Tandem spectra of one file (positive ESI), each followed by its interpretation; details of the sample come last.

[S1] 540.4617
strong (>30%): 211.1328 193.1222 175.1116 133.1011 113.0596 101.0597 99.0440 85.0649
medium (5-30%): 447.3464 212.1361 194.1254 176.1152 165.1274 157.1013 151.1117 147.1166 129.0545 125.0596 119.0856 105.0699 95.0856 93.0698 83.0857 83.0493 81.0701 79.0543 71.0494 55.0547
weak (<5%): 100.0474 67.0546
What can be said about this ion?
Tentative composition C32H62NO5+. Estimated probability 0.58. Eluted at 373 s.
Peak formulas, by exact mass: 55.0547: C4H7+; 67.0546: C5H7+; 71.0494: C4H7O+; 79.0543: C6H7+; 81.0701: C6H9+; 83.0493: C5H7O+; 83.0857: C6H11+; 85.0649: C5H9O+; 93.0698: C7H9+; 95.0856: C7H11+; 99.0440: C5H7O2+; 101.0597: C5H9O2+; 105.0699: C8H9+; 113.0596: C6H9O2+; 119.0856: C9H11+; 125.0596: C7H9O2+; 129.0545: C6H9O3+; 133.1011: C10H13+; 147.1166: C11H15+; 151.1117: C10H15O+; 157.1013: C12H13+; 165.1274: C11H17O+; 175.1116: C12H15O+; 193.1222: C12H17O2+; 211.1328: C12H19O3+

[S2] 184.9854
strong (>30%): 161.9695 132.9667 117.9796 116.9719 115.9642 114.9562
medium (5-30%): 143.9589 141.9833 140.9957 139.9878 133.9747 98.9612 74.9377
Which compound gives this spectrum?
Likely inorganic or metal-containing ion. Estimated probability 0.80. Eluted at 374 s.

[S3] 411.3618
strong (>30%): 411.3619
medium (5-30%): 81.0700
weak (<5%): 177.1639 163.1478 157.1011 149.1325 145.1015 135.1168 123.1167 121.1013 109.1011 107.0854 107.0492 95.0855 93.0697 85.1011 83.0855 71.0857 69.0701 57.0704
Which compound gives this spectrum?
Ion C29H47O+, likely [M+H]+ of C29H46O; structure open. Likely class: Steroids and steroid derivatives. Estimated probability 0.81. Eluted at 374 s.
Peak formulas, by exact mass: 57.0704: C4H9+; 69.0701: C5H9+; 71.0857: C5H11+; 81.0700: C6H9+; 83.0855: C6H11+; 85.1011: C6H13+; 93.0697: C7H9+; 95.0855: C7H11+; 107.0492: C7H7O+; 107.0854: C8H11+; 109.1011: C8H13+; 121.1013: C9H13+; 123.1167: C9H15+; 135.1168: C10H15+; 145.1015: C11H13+; 149.1325: C11H17+; 157.1011: C12H13+; 163.1478: C12H19+; 177.1639: C13H21+; 411.3619: C29H47O+ precursor
Ranked candidates: Stigmasta-3,5-dien-7-one, CCC(CCC(C)C1CCC2C3C(=O)C=C4C=CCCC4(C)C3CCC12C)C(C)C as [M+H]+ (0.32); CCC(CCC(C)C1CCC2C3C(=O)C=C4CC(O)CCC4(C)C3CCC12C)C(C)C as [M+H-H2O]+ (0.06); Stigmasta-4,6-dien-3-one, CCC(CCC(C)C1CCC2C3C=CC4=CC(=O)CCC4(C)C3CCC12C)C(C)C as [M+H]+ (0.04); other (0.58)

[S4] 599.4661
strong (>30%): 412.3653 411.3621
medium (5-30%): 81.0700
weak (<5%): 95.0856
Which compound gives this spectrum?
Ion C38H63O5+, likely [M+H]+ of C38H62O5; structure open. Estimated probability 0.79. Eluted at 374 s.
Peak formulas, by exact mass: 81.0700: C6H9+; 95.0856: C7H11+; 411.3621: C29H47O+
Ranked candidates for C38H62O5 [M+H]+: CCC(CCC(C)C1CCC2C3C(=O)C=C4CC(OC(=O)CCCCCCCC(=O)O)CCC4(C)C3CCC12C)C(C)C (in silico) (0.13); CCCCCCCCCCCCC=CC12C(=O)OC3(C)OC4(C)OC(=O)C(=CC1CCCCCCCCCCCC)C4C32 (0.06); other (0.81)

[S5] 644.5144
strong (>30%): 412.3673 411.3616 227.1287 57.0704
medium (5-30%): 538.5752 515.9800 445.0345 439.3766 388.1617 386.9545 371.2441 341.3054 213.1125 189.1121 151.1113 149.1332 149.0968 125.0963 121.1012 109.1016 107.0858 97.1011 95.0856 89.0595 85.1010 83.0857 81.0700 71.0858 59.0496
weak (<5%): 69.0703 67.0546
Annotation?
Tentative composition C40H67N3NaO2+. Estimated probability 0.51. Eluted at 375 s.
Peak formulas, by exact mass: 57.0704: C4H9+; 59.0496: C3H7O+; 67.0546: C5H7+; 69.0703: C5H9+; 71.0858: C5H11+; 81.0700: C6H9+; 83.0857: C6H11+; 85.1010: C6H13+; 95.0856: C7H11+; 97.1011: C7H13+; 107.0858: C8H11+; 109.1016: C8H13+; 121.1012: C9H13+; 125.0963: C8H13O+; 149.0968: C10H13O+; 149.1332: C11H17+; 151.1113: C10H15O+; 227.1287: C13H18NNaO+•; 371.2441: C24H32N2Na+; 439.3766: C28H50NNaO+•

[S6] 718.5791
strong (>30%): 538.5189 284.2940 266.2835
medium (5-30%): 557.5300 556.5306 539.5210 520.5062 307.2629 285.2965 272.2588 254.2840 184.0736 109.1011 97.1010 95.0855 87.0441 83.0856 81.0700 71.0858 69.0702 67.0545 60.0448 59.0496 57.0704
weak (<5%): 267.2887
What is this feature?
Tentatively the lipid HexCer 34:0;O3 (C40H79NO9, [M+H]+). Estimated probability 0.52. Eluted at 375 s.
Peak formulas, by exact mass: 57.0704: C4H9+; 59.0496: C3H7O+; 60.0448: C2H6NO+; 67.0545: C5H7+; 69.0702: C5H9+; 71.0858: C5H11+; 81.0700: C6H9+; 83.0856: C6H11+; 87.0441: C4H7O2+; 95.0855: C7H11+; 97.1010: C7H13+; 109.1011: C8H13+; 254.2840: C17H36N+; 266.2835: C18H36N+; 272.2588: C16H34NO2+; 284.2940: C18H38NO+; 307.2629: C20H35O2+; 520.5062: C34H66NO2+; 538.5189: C34H68NO3+; 556.5306: C34H70NO4+; 557.5300: C38H69O2+

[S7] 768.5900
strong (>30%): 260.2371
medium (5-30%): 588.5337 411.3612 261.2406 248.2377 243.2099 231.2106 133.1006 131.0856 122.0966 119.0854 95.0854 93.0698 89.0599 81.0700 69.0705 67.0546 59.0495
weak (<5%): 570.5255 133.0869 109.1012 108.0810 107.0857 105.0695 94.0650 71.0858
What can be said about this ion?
Small ions: 133.1006 C10H13+, 131.0856 C10H11+, 122.0966 C8H12N+, 119.0854 C9H11+, 95.0854 C7H11+, 93.0698 C7H9+, 89.0599 C4H9O2+, 81.0700 C6H9+, 69.0705 C5H9+, 67.0546 C5H7+, 59.0495 C3H7O+. Eluted at 376 s.

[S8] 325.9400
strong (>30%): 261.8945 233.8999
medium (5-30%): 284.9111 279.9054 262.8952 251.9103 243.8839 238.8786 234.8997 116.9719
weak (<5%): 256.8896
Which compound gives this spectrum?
Likely inorganic or metal-containing ion. Estimated probability 0.80. Eluted at 376 s.

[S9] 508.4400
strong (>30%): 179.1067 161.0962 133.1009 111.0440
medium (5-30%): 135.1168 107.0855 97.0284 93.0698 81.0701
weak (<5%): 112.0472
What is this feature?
Ion C31H58NO4+, likely [M+NH4]+ of C31H54O4; structure open. Estimated probability 0.84. Eluted at 379 s.
Peak formulas, by exact mass: 81.0701: C6H9+; 93.0698: C7H9+; 97.0284: C5H5O2+; 107.0855: C8H11+; 111.0440: C6H7O2+; 133.1009: C10H13+; 135.1168: C10H15+; 161.0962: C11H13O+; 179.1067: C11H15O2+

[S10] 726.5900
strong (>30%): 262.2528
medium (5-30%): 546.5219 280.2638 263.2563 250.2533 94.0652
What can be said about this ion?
Tentatively the lipid HexCer 36:2;O2 (C42H79NO8, [M+H]+). Estimated probability 0.70. Eluted at 380 s.
Peak formulas, by exact mass: 94.0652: C6H8N+; 250.2533: C17H32N+; 262.2528: C18H32N+; 280.2638: C18H34NO+; 546.5219: C36H68NO2+

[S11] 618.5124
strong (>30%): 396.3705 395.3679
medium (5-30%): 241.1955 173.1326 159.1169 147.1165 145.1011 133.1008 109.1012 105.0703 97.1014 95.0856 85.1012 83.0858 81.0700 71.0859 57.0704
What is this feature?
Ion C38H68NO5+, likely [M+NH4]+ of C38H64O5; structure open. Estimated probability 0.77. Eluted at 381 s.
Peak formulas, by exact mass: 57.0704: C4H9+; 71.0859: C5H11+; 81.0700: C6H9+; 83.0858: C6H11+; 85.1012: C6H13+; 95.0856: C7H11+; 97.1014: C7H13+; 105.0703: C8H9+; 109.1012: C8H13+; 133.1008: C10H13+; 145.1011: C11H13+; 147.1165: C11H15+; 159.1169: C12H15+; 173.1326: C13H17+; 241.1955: C18H25+; 395.3679: C29H47+

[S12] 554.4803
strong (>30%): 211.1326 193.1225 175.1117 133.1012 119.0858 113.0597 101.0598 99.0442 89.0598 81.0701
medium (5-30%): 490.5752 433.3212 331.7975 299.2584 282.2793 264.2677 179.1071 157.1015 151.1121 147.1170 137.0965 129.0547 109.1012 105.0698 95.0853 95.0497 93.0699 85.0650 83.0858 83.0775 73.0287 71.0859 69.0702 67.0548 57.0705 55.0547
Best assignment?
Small ions: 157.1015 C12H13+, 151.1121 C10H15O+, 147.1170 C11H15+, 137.0965 C9H13O+, 133.1012 C10H13+, 119.0858 C9H11+, 109.1012 C8H13+, 105.0698 C8H9+, 95.0853 C7H11+, 95.0497 C6H7O+, 93.0699 C7H9+, 89.0598 C4H9O2+, 83.0858 C6H11+, 81.0701 C6H9+, 73.0287 C3H5O2+, 71.0859 C5H11+, 69.0702 C5H9+, 67.0548 C5H7+, 57.0705 C4H9+, 55.0547 C4H7+. Ranked ion formulas (unconfirmed): C33H64NO5+ (100% of fragment height). Eluted at 384 s.

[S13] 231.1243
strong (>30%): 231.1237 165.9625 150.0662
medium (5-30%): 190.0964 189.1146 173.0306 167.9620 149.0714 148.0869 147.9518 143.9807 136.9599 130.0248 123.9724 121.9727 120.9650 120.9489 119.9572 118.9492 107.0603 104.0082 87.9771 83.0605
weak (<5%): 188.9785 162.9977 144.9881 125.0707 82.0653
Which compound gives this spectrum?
Ion C12H15N4O+, likely [M+H]+ of C12H14N4O; structure open. This scan alone may not settle the call. Estimated probability 0.88. Eluted at 385 s.
Peak formulas, by exact mass: 82.0653: C5H8N+; 83.0605: C4H7N2+; 107.0603: C6H7N2+; 125.0707: C6H9N2O+; 148.0869: C8H10N3+ loss of C4H5NO; 149.0714: C8H9N2O+ loss of C4H6N2; 150.0662: C7H8N3O+ loss of C5H7N; 190.0964: C10H12N3O+ loss of C2H3N; 231.1237: C12H15N4O+ precursor

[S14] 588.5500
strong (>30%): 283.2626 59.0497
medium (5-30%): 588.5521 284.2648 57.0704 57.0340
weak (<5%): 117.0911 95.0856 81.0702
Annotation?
Small ions: 59.0497 C3H7O+, 57.0704 C4H9+, 57.0340 C3H5O+. Eluted at 386 s.

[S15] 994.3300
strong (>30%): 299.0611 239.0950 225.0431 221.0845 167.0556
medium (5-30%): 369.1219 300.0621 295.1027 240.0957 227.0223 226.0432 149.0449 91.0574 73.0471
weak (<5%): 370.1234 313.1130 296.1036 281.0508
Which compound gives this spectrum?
Likely siloxane background ion. Estimated probability 0.95. Eluted at 387 s.

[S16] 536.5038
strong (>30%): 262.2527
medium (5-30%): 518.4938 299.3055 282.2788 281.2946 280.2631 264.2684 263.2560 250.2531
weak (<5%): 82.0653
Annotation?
Tentatively the lipid Cer 34:2;O2 (C34H65NO3, [M+H]+). Estimated probability 0.53. Eluted at 387 s.
Peak formulas, by exact mass: 82.0653: C5H8N+; 250.2531: C17H32N+; 262.2527: C18H32N+; 264.2684: C18H34N+; 280.2631: C18H34NO+; 282.2788: C18H36NO+; 518.4938: C34H64NO2+ loss of H2O

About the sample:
Organism: Homo sapiens
Mass spectrometer: Q Exactive
Study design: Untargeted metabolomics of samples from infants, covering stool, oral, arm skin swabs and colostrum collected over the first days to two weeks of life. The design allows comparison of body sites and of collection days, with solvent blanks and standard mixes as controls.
Material: feces
Extract: ethanol-water (9:1)
Method: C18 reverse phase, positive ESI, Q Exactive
Time: day 2
